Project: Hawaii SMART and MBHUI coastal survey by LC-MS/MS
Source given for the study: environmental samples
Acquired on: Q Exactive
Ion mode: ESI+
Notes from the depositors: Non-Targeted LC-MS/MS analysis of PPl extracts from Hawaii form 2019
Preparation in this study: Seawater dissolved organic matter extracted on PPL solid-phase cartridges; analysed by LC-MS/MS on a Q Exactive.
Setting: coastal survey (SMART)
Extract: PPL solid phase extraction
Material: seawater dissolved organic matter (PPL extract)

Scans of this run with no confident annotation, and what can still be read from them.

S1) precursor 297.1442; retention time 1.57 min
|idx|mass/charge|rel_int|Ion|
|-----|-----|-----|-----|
|1|124.0760|0.048|C7H10NO+|
|2|223.1092|0.039|C11H15N2O3+ (C3H6O2 lost)|
|3|233.1278|0.042||
|4|234.0768|0.039|C12H12NO4+ (C2H9NO lost)|
|5|235.1090|0.058|C12H15N2O3+ (C2H6O2 lost)|
|6|237.1235|0.049|C12H17N2O3+ (C2H4O2 lost)|
|7|251.1044|0.082||
|8|251.1397|0.041|C13H19N2O3+ (CH2O2 lost)|
|9|261.1231|0.103||
|10|279.0974|0.139||
|11|279.1337|0.179||
|12|280.0826|0.039||
|13|280.1199|0.055||
|14|297.1446|1.000|precursor|
Interpretation: Best ion formula, uncertain: C14H21N2O5+. Confidence 0.76.

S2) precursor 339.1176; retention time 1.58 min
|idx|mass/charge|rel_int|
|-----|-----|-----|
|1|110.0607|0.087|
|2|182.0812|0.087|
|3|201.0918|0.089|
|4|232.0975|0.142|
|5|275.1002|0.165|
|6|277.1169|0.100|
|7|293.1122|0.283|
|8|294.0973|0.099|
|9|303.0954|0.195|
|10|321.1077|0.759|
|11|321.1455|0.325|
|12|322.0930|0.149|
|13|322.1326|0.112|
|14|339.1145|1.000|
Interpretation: Losses from the precursor: NH3 to 322.0930, H2O to 321.1077, CH3NO to 294.0973, CH2O2 to 293.1122. Low-mass fragments fit 110.0607 C6H8NO+.

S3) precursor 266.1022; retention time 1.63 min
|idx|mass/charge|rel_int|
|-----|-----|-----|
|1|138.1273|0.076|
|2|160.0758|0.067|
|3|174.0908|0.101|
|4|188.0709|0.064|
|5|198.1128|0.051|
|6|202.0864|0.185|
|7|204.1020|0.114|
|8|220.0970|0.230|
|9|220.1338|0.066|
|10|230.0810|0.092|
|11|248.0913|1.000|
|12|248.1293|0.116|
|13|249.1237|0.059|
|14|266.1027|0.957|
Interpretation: C13H16NO5+; most likely C13H15NO5 as [M+H]+. No structure assigned.

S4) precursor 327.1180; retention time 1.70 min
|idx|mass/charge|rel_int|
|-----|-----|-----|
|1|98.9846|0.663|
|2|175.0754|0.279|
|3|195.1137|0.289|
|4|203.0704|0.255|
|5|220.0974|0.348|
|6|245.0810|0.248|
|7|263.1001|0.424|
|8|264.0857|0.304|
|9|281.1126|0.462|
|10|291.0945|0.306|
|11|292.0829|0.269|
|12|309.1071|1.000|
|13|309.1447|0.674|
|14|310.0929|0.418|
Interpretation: Losses from the precursor: NH3 to 310.0929, H2O + NH3 to 292.0829, CH2O2 to 281.1126.

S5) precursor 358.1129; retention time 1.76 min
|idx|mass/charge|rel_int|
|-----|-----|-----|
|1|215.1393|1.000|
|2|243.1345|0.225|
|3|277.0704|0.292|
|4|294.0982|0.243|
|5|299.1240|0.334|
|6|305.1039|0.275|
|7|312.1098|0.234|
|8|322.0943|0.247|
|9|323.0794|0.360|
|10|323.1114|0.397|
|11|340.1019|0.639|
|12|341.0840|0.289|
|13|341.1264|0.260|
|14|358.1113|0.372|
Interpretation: Best ion formula, uncertain: C15H20NO9+.

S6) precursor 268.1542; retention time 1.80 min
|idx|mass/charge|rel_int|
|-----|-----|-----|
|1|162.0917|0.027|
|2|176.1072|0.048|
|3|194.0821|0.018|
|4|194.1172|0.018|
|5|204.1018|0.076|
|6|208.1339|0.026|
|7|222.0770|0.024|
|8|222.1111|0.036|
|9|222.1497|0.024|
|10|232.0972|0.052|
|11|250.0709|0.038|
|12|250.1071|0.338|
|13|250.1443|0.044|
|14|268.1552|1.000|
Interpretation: The ion is C14H22NO4+.

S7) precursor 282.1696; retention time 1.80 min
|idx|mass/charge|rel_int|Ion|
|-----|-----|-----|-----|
|1|149.0963|0.059|C10H13O+|
|2|151.0755|0.052|C9H11O2+|
|3|178.0867|0.088|C10H12NO2+|
|4|194.1173|0.070|C11H16NO2+ (C4H8O2 lost)|
|5|218.0816|0.060||
|6|224.0911|0.077||
|7|235.9567|0.046||
|8|236.0925|0.047||
|9|236.1285|0.169|C13H18NO3+ (C2H6O lost)|
|10|246.1110|0.048||
|11|263.9514|0.113||
|12|264.0875|0.091||
|13|264.1207|0.108||
|14|282.1704|1.000|precursor|
Interpretation: C15H24NO4+; most likely C15H23NO4 as [M+H]+. No structure assigned. Confidence 0.86.

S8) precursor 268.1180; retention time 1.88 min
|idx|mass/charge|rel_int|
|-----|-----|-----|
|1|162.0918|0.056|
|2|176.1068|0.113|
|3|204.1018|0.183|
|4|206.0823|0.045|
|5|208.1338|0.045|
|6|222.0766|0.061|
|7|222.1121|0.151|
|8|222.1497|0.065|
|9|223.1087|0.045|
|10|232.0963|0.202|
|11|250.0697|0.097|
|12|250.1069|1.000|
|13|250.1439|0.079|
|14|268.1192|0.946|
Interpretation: C13H18NO5+; most likely C13H17NO5 as [M+H]+. No structure assigned.
